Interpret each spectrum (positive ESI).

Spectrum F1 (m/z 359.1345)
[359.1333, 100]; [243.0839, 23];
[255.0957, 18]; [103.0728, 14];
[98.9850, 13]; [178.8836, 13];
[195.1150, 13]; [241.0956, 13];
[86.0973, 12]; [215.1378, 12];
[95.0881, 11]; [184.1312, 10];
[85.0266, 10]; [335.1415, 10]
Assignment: Ion formula probably C17H19N4O5+. Another ion of the same compound would help confirm this. Retention 159 s.

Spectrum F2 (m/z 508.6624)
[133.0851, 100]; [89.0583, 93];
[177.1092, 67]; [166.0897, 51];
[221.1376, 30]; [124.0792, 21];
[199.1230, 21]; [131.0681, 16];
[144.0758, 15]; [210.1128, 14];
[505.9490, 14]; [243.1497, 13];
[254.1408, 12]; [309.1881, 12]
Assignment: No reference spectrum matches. No formula scored well. Fragments with one fitting formula: 144.0758 C5H10N3O2+. Retention 225 s.

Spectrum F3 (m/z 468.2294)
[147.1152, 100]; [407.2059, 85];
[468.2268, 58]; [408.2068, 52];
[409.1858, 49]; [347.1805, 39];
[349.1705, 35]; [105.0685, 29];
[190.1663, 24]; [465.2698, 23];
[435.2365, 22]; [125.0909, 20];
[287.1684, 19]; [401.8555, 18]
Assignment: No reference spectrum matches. No formula scored well. Mass differences fit C2H4O2 to 408.2068. Retention 294 s.

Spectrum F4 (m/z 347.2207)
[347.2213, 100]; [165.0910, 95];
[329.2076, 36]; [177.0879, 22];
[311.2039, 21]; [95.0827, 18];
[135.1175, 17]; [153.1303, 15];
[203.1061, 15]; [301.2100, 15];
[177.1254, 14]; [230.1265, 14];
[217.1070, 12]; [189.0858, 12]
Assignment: Ion C21H31O4+, likely [M+H]+ of C21H30O4; structure open. Retention 309 s.

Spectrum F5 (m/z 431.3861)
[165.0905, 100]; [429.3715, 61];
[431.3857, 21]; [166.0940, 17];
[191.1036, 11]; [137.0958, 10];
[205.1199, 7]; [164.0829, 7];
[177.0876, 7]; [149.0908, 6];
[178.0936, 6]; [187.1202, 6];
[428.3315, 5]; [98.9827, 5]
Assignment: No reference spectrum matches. Tentative formulas, best first: C29H51O2+, score 0.15. Fragments with one fitting formula: 149.0908 C5H13N2O3+. Retention 495 s.

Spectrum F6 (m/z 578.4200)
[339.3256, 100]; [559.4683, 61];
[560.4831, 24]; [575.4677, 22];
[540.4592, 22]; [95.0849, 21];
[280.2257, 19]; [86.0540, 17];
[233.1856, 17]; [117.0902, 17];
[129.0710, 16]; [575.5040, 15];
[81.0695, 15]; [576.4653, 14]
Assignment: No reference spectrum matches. No formula scored well. Fragments with one fitting formula: 95.0849 C7H11+, 81.0695 C6H9+. Retention 522 s.

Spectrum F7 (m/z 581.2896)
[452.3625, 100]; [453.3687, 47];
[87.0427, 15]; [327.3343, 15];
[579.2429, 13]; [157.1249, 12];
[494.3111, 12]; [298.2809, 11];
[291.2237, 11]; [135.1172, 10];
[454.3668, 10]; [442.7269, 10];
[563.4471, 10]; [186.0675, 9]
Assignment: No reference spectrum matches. No formula scored well. Fragments with one fitting formula: 135.1172 C10H15+. Retention 581 s.

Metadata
Organism: Homo sapiens
Instrument: maXis
Preparation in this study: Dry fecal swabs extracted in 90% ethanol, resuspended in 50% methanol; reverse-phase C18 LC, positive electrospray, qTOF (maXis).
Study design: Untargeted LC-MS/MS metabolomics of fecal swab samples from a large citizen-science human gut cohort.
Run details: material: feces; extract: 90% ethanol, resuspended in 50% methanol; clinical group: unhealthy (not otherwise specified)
Study: AmericanGut3K dataset
